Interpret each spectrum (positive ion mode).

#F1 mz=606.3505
73.029 (2), 87.045 (2), 89.060 (18, C4H9O2+), 105.034 (42, C7H5O+), 106.037 (3), 113.060 (12, C6H9O2+), 133.086 (7), 175.075 (100, C11H11O2+), 176.079 (13), 219.102 (31, C13H15O3+), 220.105 (5)
Result: Ion formula probably C29H52NO12+. Confidence 0.53. Eluted at 11.7 min.

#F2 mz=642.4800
89.060 (56, C4H9O2+), 113.060 (62, C6H9O2+), 133.086 (31), 255.138 (15, C17H19O2+), 360.311 (13, C20H42NO4+), 386.326 (33), 404.337 (21, C22H46NO5+), 426.270 (21, C19H40NO9+), 430.353 (25), 448.363 (48, C24H50NO6+ (C8H18O5 lost)), 449.367 (14), 492.390 (57, C26H54NO7+ (C6H14O4 lost)), 493.394 (19), 536.416 (38, C28H58NO8+ (C4H10O3 lost)), 580.442 (100, C30H62NO9+ (C2H6O2 lost)), 581.446 (39), 624.469 (20, C32H66NO10+ (H2O lost)), 642.479 (88, precursor)
Result: Ion formula probably C32H68NO11+. This spectrum alone may not be enough to confirm it. Confidence 0.67. Eluted at 11.7 min.

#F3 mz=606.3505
89.060 (15, C4H9O2+), 105.034 (39, C7H5O+), 106.037 (3), 113.060 (7, C6H9O2+), 133.086 (6), 175.076 (100, C11H11O2+), 176.079 (13), 219.102 (29, C13H15O3+), 220.105 (5)
Result: Ion formula probably C29H52NO12+. Confidence 0.53. Eluted at 11.7 min.

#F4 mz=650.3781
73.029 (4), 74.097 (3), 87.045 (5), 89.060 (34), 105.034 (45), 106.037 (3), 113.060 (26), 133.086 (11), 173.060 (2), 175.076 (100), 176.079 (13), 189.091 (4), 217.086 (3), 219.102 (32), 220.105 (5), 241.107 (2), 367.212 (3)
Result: By mass alone: 89.060 C4H9O2+, 87.045 C4H7O2+. Possible markers: 89.060 (polyethylene glycol unit). No confident formula. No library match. Eluted at 11.7 min.

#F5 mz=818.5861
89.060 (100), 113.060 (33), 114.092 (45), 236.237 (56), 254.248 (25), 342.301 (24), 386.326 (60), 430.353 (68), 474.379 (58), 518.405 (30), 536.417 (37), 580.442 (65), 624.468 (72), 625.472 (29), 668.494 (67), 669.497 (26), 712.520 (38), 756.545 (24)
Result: By mass alone: 113.060 C6H9O2+, 89.060 C4H9O2+. Possible markers: 89.060 (polyethylene glycol unit). No confident formula. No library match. Eluted at 11.7 min.

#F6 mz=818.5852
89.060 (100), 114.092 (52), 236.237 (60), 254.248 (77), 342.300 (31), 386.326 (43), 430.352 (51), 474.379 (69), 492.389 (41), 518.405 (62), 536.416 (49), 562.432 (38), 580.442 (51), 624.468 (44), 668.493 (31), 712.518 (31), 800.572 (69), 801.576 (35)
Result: By mass alone: 89.060 C4H9O2+. Possible markers: 89.060 (polyethylene glycol unit). No confident formula. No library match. Eluted at 11.6 min.

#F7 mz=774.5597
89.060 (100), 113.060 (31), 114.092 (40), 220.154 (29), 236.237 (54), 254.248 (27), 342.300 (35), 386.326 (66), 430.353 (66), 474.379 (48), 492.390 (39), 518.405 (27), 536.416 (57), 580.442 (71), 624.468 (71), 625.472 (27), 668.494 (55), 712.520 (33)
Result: By mass alone: 89.060 C4H9O2+. Possible markers: 89.060 (polyethylene glycol unit). No confident formula. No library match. Eluted at 11.7 min.

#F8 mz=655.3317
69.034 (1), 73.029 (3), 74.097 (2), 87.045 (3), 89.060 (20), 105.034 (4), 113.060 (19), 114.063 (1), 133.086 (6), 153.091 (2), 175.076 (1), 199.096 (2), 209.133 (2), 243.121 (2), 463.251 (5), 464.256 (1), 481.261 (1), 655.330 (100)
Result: By mass alone: 89.060 C4H9O2+, 87.045 C4H7O2+, 74.097 C4H12N+, 73.029 C3H5O2+, 69.034 C4H5O+. Possible markers: 89.060 (polyethylene glycol unit). No confident formula. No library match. Eluted at 11.6 min.

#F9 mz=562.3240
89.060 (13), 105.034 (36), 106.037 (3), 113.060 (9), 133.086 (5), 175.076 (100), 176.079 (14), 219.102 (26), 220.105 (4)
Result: By mass alone: 89.060 C4H9O2+. No confident formula. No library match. Eluted at 11.7 min.

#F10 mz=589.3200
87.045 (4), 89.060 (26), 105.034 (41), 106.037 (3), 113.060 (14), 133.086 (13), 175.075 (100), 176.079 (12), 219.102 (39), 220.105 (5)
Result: By mass alone: 89.060 C4H9O2+. Possible markers: 89.060 (polyethylene glycol unit). No confident formula. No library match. Eluted at 11.7 min.

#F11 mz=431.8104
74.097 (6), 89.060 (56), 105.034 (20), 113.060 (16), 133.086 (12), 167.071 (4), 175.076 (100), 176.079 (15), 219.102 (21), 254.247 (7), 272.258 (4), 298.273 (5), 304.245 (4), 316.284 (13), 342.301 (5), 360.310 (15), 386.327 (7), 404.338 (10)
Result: By mass alone: 113.060 C6H9O2+, 89.060 C4H9O2+, 74.097 C4H12N+. Possible markers: 89.060 (polyethylene glycol unit). No confident formula. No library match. Eluted at 11.7 min.

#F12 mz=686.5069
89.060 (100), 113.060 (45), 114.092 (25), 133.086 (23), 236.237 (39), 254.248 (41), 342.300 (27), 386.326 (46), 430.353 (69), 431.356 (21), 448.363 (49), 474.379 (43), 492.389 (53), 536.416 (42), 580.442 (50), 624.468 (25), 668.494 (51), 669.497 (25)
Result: By mass alone: 113.060 C6H9O2+, 89.060 C4H9O2+. Possible markers: 89.060 (polyethylene glycol unit). No confident formula. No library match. Eluted at 11.7 min.

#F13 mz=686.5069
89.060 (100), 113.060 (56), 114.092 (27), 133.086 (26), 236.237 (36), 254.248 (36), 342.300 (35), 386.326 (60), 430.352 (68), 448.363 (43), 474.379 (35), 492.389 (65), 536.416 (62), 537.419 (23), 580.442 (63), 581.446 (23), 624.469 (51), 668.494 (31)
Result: By mass alone: 89.060 C4H9O2+. Possible markers: 89.060 (polyethylene glycol unit). No confident formula. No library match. Eluted at 11.7 min.

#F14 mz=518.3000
89.060 (10, C4H9O2+), 105.034 (21, C7H5O+), 113.060 (7, C6H9O2+), 133.086 (5), 175.076 (100, C11H11O2+), 176.079 (13), 219.102 (24, C13H15O3+), 220.105 (3)
Result: Ion formula probably C25H44NO10+. Confidence 0.53. Eluted at 11.7 min.

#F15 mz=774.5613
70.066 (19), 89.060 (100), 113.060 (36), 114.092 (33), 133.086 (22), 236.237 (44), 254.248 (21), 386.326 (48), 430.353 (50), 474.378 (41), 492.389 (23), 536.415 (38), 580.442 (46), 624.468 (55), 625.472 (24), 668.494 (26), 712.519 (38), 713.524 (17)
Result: By mass alone: 89.060 C4H9O2+, 70.066 C4H8N+. Possible markers: 89.060 (polyethylene glycol unit), 70.066 (proline immonium). No confident formula. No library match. Eluted at 11.7 min.

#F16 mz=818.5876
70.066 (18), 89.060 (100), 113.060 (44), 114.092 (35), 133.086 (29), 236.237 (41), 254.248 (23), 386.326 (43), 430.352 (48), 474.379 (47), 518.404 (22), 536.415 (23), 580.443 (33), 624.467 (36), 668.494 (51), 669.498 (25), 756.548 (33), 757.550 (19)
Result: By mass alone: 114.092 C6H12NO+, 89.060 C4H9O2+, 70.066 C4H8N+. Possible markers: 89.060 (polyethylene glycol unit), 70.066 (proline immonium). No confident formula. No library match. Eluted at 11.7 min.

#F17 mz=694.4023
73.029 (3), 87.045 (3), 89.060 (25, C4H9O2+), 105.034 (48, C7H5O+), 106.037 (4), 113.060 (13, C6H9O2+), 133.086 (8), 175.076 (100, C11H11O2+), 176.079 (12), 219.102 (35, C13H15O3+), 220.105 (6)
Result: Ion formula probably C33H60NO14+. This spectrum alone may not be enough to confirm it. Confidence 0.61. Eluted at 11.6 min.

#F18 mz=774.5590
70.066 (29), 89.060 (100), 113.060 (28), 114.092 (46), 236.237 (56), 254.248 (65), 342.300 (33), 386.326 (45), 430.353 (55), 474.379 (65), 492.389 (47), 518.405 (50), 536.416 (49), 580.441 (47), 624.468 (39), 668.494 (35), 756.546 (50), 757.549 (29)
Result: By mass alone: 89.060 C4H9O2+, 70.066 C4H8N+. Possible markers: 89.060 (polyethylene glycol unit), 70.066 (proline immonium). No confident formula. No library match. Eluted at 11.6 min.

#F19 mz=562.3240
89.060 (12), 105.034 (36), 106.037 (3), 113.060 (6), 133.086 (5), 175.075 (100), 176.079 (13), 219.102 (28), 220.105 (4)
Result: By mass alone: 89.060 C4H9O2+. No confident formula. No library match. Eluted at 11.7 min.

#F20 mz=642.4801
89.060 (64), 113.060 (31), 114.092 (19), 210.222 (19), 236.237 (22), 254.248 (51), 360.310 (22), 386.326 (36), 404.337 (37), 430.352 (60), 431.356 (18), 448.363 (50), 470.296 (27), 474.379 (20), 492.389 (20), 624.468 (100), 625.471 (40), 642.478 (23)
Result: By mass alone: 89.060 C4H9O2+. Possible markers: 89.060 (polyethylene glycol unit). No confident formula. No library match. Eluted at 11.6 min.

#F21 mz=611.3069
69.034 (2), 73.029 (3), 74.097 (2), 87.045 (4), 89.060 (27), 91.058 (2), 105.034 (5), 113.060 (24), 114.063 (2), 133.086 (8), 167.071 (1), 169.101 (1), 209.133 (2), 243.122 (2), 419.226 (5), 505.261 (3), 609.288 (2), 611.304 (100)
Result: By mass alone: 113.060 C6H9O2+, 89.060 C4H9O2+, 87.045 C4H7O2+, 74.097 C4H12N+, 73.029 C3H5O2+, 69.034 C4H5O+. Possible markers: 89.060 (polyethylene glycol unit). No confident formula. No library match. Eluted at 11.7 min.

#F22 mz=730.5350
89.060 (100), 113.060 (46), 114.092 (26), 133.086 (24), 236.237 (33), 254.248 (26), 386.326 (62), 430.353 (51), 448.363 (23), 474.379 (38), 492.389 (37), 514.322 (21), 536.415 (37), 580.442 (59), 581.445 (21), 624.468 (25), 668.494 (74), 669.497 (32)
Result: By mass alone: 89.060 C4H9O2+. Possible markers: 89.060 (polyethylene glycol unit). No confident formula. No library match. Eluted at 11.8 min.

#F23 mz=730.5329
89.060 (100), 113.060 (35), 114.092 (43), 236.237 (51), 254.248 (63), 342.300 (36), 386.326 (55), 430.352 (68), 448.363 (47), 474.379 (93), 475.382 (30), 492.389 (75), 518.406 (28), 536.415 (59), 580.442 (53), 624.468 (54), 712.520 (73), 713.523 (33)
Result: By mass alone: 89.060 C4H9O2+. Possible markers: 89.060 (polyethylene glycol unit). No confident formula. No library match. Eluted at 11.6 min.

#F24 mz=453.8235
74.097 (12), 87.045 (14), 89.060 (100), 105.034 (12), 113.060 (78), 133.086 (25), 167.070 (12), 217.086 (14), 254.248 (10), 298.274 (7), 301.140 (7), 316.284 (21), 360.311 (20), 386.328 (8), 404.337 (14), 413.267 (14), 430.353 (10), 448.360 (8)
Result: By mass alone: 89.060 C4H9O2+, 87.045 C4H7O2+, 74.097 C4H12N+. Possible markers: 89.060 (polyethylene glycol unit). No confident formula. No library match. Eluted at 11.8 min.

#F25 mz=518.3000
89.060 (9, C4H9O2+), 105.034 (21, C7H5O+), 113.060 (3), 133.086 (5), 175.075 (100, C11H11O2+), 176.079 (13), 219.102 (24, C13H15O3+), 220.105 (4)
Result: Ion formula probably C25H44NO10+. Confidence 0.53. Eluted at 11.6 min.

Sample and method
Organism: Theonella swinhoei
Instrument: Q Exactive
Study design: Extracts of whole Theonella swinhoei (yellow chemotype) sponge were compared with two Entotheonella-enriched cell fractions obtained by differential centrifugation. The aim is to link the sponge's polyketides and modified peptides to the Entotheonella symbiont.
This injection: strain: yellow chemotype
Title: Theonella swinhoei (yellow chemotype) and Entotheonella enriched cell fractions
